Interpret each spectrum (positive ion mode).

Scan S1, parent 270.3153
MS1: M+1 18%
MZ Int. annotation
57.071 9.2 C4H9+
85.102 2.6 C6H13+ (loss of C12H27N)
102.128 5.0 C6H16N+ (loss of C12H24)
184.205 1.2
186.221 15.2
270.315 100.0 precursor
Assignment: Composition C18H40N+; not identified further. (p = 1.00). RT 746 s. Collision energy 60.

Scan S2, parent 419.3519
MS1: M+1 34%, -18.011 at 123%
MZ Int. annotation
99.044 7.2 C5H7O2+
111.044 7.8 C6H7O2+
125.060 26.2 C7H9O2+
141.054 3.1
153.055 100.0 C8H9O3+
419.352 7.2 precursor
Assignment: Ion C27H47O3+, likely [M+H]+ of C27H46O3; structure open. (p = 0.89). RT 779 s. Collision energy 60.
Chance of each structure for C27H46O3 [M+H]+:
CCCCCCCCCCCCCCCCCCCCC1=CC(=O)C=C(OC)C1=O (in silico) 8%
COc1c(O)cc(O)cc1CCC(C)CCCC(C)CCCC(C)CCC=C(C)C 4%
none of these 88%

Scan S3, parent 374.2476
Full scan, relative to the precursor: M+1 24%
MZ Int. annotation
59.050 2.5
67.055 2.1
91.055 100.0 C7H7+
93.070 2.7
105.070 16.6 C8H9+
107.086 2.7
109.102 4.0 C8H13+
117.070 8.5 C9H9+
119.086 42.7 C9H11+
133.101 11.3 C10H13+
134.109 4.0
135.079 6.7
137.096 31.2 C9H13O+
146.097 3.1
147.091 2.2
149.096 2.8
149.133 4.2 C11H17+
161.096 8.1 C11H13O+
177.127 89.4 C12H17O+ (loss of C14H15N)
198.128 35.6 C14H16N+ (loss of C12H16O)
Assignment: Ion C26H32NO+, likely [M+H]+ of C26H31NO; structure open. (p = 0.86). RT 738 s. Collision energy 60.

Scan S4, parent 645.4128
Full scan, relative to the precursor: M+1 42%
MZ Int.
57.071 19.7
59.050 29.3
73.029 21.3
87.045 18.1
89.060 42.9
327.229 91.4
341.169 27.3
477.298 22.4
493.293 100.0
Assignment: Fragments with one fitting formula: 89.060 C4H9O2+, 87.045 C4H7O2+. Possible markers: 89.060 (polyethylene glycol unit). RT 721 s. Collision energy 60.

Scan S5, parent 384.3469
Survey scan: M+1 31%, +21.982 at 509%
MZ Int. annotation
55.019 7.0 C3H3O+
55.055 100.0 C4H7+
57.071 50.8 C4H9+
59.050 19.0 C3H7O+
67.055 35.6 C5H7+
69.071 59.1 C5H9+
71.086 19.4 C5H11+
79.049 7.7
79.055 41.6 C6H7+
80.034 8.1 CH6NO3+
81.070 45.9 C6H9+
83.086 41.2 C6H11+
93.070 12.7 C7H9+
95.086 41.9 C7H11+
97.065 9.4 C6H9O+
97.101 27.5 C7H13+
105.070 81.2 C8H9+
116.070 13.0 C5H10NO2+
121.102 11.8 C9H13+
122.097 13.1 C8H12N+
135.117 12.3 C10H15+
303.304 9.2
338.342 13.1 C22H44NO+ (loss of CH2O2)
Assignment: Ion C23H46NO3+, likely [M+H]+ of C23H45NO3; structure open. (p = 0.70). RT 710 s. Collision energy 60.

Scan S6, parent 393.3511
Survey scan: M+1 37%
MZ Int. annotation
55.055 48.5 C4H7+
57.071 21.0 C4H9+
67.055 75.6 C5H7+
69.071 35.0 C5H9+
79.055 41.2 C6H7+
81.071 94.8 C6H9+
83.086 7.6 C6H11+
91.055 45.2 C7H7+
93.070 47.1 C7H9+
95.086 100.0 C7H11+
105.070 71.1 C8H9+
107.086 64.7 C8H11+
109.102 58.5 C8H13+
119.086 53.7 C9H11+
121.101 39.1 C9H13+
123.117 19.8 C9H15+
131.085 11.3 C10H11+
133.101 43.1 C10H13+
135.117 22.2 C10H15+
143.085 8.5 C11H11+
145.101 21.5 C11H13+
147.117 23.5 C11H15+
149.132 7.9 C11H17+
159.117 11.9 C12H15+
161.132 23.2
163.148 7.1 C12H19+
175.148 7.6
177.163 9.4
187.148 8.4 C14H19+
189.163 10.4
203.179 7.8 C15H23+ (loss of C14H22)
217.195 6.9 C16H25+ (loss of C13H20)
269.226 7.2
323.272 9.4
376.260 24.5
393.351 34.0 precursor
Assignment: Ion formula probably C29H45+. (p = 0.74). RT 736 s. Collision energy 60.

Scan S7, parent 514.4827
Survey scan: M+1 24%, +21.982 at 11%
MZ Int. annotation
55.055 84.6 C4H7+
57.071 63.6 C4H9+
59.050 24.0 C3H7O+
60.045 65.6 C2H6NO+
67.055 100.0 C5H7+
69.071 32.7 C5H9+
70.066 61.9 C4H8N+
79.055 13.1 C6H7+
81.071 71.5 C6H9+
85.900 14.3
89.061 14.8
91.055 22.1 C7H7+
95.086 30.3 C7H11+
181.842 17.6
224.237 72.9
242.248 80.2
379.669 18.6
469.025 15.4
496.471 37.2
507.545 18.9
Assignment: Tentatively the lipid Cer 31:0;O3 (C31H63NO4, [M+H]+). (p = 0.62). RT 742 s. Collision energy 60.

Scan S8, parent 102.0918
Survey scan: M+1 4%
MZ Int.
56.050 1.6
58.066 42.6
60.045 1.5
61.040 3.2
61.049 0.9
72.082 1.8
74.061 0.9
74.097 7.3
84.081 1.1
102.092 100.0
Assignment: Losses from the precursor: CO to 74.097. Fragments with one fitting formula: 74.097 C4H12N+. RT 702 s. Collision energy 60.

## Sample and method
Organism: Rattus norvegicus
Instrument: Thermo Q Exactive Orbitrap
Treatment: Rhododendron molle extract
Material: feces
Time: 2 weeks
Dose: 0.315 g/kg body weight
Health: CCl4-induced liver fibrosis
Sample: chromatography: Reversed phase; ACQUITY UPLC HSS T3 (100 x 2.1mm, 1.8um)
Dataset: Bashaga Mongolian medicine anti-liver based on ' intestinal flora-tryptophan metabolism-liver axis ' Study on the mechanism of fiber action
